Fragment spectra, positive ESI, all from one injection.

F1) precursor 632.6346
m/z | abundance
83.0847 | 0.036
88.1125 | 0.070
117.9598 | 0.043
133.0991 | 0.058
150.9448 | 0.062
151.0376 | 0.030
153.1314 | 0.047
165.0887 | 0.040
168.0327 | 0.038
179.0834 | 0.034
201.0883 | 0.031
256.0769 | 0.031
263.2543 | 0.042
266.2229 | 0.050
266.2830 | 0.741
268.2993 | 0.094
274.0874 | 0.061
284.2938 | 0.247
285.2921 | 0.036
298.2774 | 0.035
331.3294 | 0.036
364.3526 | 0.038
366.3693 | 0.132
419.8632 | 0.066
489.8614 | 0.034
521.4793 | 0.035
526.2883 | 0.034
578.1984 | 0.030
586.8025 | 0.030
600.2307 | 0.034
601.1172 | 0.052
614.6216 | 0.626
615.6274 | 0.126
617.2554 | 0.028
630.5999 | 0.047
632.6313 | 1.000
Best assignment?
The ion is C42H82NO2+.

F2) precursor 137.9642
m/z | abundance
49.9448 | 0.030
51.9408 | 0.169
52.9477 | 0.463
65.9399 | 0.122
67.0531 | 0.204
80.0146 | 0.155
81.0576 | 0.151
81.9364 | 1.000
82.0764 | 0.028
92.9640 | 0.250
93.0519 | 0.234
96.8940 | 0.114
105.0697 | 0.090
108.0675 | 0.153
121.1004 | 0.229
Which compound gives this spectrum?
Likely inorganic or metal-containing ion. This scan alone may not settle the call.

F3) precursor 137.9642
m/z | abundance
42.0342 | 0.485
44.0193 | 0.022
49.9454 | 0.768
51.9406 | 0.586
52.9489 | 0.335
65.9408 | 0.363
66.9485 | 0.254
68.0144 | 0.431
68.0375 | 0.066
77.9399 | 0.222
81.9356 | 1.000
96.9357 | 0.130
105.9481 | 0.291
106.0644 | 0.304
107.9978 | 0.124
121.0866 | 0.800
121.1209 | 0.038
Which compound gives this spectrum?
Likely inorganic or metal-containing ion.

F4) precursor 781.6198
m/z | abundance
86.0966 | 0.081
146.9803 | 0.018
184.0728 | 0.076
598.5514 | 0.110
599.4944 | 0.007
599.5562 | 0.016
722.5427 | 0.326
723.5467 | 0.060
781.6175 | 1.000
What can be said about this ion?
The ion is C43H87N2NaO6P+.

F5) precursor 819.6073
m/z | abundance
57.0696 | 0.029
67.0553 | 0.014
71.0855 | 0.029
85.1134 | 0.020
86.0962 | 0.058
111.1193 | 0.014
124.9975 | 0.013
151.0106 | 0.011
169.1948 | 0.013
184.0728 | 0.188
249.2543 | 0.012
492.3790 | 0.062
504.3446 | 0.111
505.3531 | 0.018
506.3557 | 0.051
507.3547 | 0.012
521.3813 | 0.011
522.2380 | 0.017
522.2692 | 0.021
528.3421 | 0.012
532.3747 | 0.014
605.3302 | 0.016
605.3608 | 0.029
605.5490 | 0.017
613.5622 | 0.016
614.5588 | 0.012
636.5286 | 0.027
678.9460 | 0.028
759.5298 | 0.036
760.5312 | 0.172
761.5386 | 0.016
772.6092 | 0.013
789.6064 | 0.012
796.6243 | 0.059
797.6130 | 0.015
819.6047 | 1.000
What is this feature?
The ion is C46H86NNaO7P+. The selected precursor is its M+1 isotope peak.

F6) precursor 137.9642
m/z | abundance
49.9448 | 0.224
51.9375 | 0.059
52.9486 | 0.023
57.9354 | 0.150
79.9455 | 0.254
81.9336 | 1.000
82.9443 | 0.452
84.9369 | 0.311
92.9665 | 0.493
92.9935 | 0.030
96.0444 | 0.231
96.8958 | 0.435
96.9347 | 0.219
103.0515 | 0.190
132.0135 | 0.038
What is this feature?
Likely inorganic or metal-containing ion.

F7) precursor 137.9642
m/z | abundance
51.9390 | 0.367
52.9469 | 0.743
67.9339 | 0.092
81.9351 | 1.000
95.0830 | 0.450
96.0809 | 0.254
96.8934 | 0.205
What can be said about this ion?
Likely inorganic or metal-containing ion.

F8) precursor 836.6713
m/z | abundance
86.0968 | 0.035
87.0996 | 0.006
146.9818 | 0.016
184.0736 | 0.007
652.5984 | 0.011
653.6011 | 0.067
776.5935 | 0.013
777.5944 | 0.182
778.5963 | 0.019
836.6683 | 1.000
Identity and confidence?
Precursor loses C3H9N to 777.5944. Small ions: 86.0968 C5H12N+. No confident formula. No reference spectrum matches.

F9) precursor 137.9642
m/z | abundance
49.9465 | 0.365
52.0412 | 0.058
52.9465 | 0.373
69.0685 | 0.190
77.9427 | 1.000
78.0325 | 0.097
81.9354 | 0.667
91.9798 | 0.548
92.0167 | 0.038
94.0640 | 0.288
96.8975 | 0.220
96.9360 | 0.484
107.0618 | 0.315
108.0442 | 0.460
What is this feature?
Likely inorganic or metal-containing ion.

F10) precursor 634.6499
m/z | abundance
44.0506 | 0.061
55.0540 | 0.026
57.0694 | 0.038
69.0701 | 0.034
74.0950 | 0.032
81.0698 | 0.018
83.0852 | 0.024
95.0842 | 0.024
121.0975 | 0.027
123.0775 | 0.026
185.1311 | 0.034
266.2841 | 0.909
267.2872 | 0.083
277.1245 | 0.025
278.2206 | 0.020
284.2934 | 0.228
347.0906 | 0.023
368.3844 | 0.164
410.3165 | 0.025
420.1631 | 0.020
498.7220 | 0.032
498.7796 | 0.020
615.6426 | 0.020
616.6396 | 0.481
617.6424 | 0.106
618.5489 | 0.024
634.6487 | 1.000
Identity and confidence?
The ion is C42H84NO2+.
Ranked candidates for C42H83NO2 [M+H]+: N-[(E,2S,3R)-3-hydroxyoctadec-4-en-2-yl]tetracosanamide, CCCCCCCCCCCCCC=CC(O)C(C)NC(=O)CCCCCCCCCCCCCCCCCCCCCCC: 30%; other: 70%
Peak assignments: 57.0694 C4H9+; 266.2841 C18H36N+; 616.6396 C42H82NO+ (H2O lost); 634.6487 C42H84NO2+ (precursor)

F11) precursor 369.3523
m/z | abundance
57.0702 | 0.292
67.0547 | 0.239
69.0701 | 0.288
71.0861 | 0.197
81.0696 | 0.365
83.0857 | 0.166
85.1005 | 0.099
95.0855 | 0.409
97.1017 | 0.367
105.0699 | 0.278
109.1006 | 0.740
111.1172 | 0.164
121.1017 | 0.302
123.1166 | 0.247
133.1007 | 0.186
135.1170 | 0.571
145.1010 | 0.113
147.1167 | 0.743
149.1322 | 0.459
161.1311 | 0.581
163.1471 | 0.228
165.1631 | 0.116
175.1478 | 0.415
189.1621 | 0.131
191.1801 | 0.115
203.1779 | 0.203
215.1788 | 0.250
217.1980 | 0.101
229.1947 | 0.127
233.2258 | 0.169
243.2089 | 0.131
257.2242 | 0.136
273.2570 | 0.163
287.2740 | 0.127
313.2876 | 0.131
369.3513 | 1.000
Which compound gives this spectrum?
[M+H-H2O]+ of C27H46O; best candidate, uncertain: Cholesterol, CC(C)CCCC(C)C1CCC2C3CC=C4CC(O)CCC4(C)C3CCC12C.
Ranked candidates for C27H46O [M+H-H2O]+: Cholesterol, CC(C)CCCC(C)C1CCC2C3CC=C4CC(O)CCC4(C)C3CCC12C: 59%; other: 41%
Peak assignments: 57.0702 C4H9+; 67.0547 C5H7+; 69.0701 C5H9+; 71.0861 C5H11+; 81.0696 C6H9+; 83.0857 C6H11+; 85.1005 C6H13+; 95.0855 C7H11+; 97.1017 C7H13+; 105.0699 C8H9+; 109.1006 C8H13+; 111.1172 C8H15+; 121.1017 C9H13+; 123.1166 C9H15+; 133.1007 C10H13+; 135.1170 C10H15+; 145.1010 C11H13+; 147.1167 C11H15+; 149.1322 C11H17+; 163.1471 C12H19+; 165.1631 C12H21+; 175.1478 C13H19+; 191.1801 C14H23+; 215.1788 C16H23+; 229.1947 C17H25+; 233.2258 C17H29+; 273.2570 C20H33+ (C7H12 lost); 287.2740 C21H35+ (C6H10 lost); 369.3513 C27H45+ (precursor)

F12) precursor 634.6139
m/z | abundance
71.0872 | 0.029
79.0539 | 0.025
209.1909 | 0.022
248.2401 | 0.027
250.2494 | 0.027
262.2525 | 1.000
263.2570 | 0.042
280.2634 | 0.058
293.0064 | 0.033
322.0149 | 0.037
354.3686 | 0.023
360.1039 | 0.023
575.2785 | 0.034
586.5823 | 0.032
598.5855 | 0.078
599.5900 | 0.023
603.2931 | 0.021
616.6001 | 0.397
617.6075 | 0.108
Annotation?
Tentative composition C41H80NO3+. This spectrum alone may not be enough to confirm it.
Peak assignments: 262.2525 C18H32N+; 280.2634 C18H34NO+

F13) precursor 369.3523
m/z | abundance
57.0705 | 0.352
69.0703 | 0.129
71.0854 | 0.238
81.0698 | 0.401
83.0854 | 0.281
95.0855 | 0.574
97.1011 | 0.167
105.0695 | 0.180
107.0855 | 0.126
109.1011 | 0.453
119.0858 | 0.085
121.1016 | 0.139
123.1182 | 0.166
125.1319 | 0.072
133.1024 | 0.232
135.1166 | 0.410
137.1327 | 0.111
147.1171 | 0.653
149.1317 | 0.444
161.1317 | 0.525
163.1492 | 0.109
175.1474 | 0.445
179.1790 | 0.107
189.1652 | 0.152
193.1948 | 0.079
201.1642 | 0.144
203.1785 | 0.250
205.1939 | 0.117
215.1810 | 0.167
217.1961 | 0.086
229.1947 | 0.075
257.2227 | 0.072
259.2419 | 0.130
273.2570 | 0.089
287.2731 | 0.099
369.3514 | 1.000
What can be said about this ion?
Tentatively 5-beta-cholestan-3-beta,6-beta-diol, CC(C)CCCC(C)C1CCC2C3CC(O)C4CC(O)CCC4(C)C3CCC12C or a related isomer (C27H48O2, [M+H-2H2O]+).
Ranked candidates: Cholesterol, CC(C)CCCC(C)C1CCC2C3CC=C4CC(O)CCC4(C)C3CCC12C as [M+H-H2O]+: 30%; 5-beta-cholestan-3-beta,6-beta-diol, CC(C)CCCC(C)C1CCC2C3CC(O)C4CC(O)CCC4(C)C3CCC12C as [M+H-2H2O]+: 5%; other: 65%
Peak assignments: 57.0705 C4H9+; 69.0703 C5H9+; 71.0854 C5H11+; 81.0698 C6H9+; 83.0854 C6H11+; 95.0855 C7H11+; 97.1011 C7H13+; 105.0695 C8H9+; 107.0855 C8H11+; 109.1011 C8H13+; 119.0858 C9H11+; 121.1016 C9H13+; 125.1319 C9H17+; 135.1166 C10H15+; 137.1327 C10H17+; 147.1171 C11H15+; 149.1317 C11H17+; 161.1317 C12H17+; 175.1474 C13H19+; 179.1790 C13H23+; 193.1948 C14H25+; 201.1642 C15H21+; 203.1785 C15H23+; 229.1947 C17H25+; 259.2419 C19H31+; 273.2570 C20H33+ (C7H12 lost); 287.2731 C21H35+ (C6H10 lost); 369.3514 C27H45+ (precursor)

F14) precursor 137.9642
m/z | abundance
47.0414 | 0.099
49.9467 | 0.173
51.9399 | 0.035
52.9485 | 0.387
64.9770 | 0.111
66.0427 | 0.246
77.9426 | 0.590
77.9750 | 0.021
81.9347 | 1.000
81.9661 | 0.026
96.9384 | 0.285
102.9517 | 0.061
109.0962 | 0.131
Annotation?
Likely inorganic or metal-containing ion.

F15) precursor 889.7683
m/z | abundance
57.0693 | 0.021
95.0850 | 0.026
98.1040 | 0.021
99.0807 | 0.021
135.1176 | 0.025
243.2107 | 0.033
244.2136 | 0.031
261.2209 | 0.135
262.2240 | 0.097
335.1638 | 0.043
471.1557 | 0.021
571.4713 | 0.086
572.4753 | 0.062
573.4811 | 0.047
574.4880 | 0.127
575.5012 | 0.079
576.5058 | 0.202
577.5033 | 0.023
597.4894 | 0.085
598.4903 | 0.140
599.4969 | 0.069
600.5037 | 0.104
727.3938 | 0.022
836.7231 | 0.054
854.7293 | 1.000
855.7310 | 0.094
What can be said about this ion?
The ion is C55H102NO7+. The selected precursor is its M+1 isotope peak.

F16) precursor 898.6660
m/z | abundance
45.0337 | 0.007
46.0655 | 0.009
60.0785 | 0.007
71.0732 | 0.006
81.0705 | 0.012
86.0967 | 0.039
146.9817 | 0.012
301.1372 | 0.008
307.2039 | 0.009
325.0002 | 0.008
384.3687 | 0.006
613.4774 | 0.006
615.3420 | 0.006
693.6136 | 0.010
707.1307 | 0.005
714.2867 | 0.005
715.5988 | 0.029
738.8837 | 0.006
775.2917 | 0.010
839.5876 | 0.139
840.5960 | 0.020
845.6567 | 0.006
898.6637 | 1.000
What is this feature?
The ion is C52H94NNaO7P+.

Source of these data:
Organism or sample type: Homo sapiens
Mass spectrometer: 6545 Q-TOF LC/MS
Study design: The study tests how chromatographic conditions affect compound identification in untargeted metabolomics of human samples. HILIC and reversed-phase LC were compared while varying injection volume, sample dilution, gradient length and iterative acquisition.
Run details: dose: 10 uL injection
Study: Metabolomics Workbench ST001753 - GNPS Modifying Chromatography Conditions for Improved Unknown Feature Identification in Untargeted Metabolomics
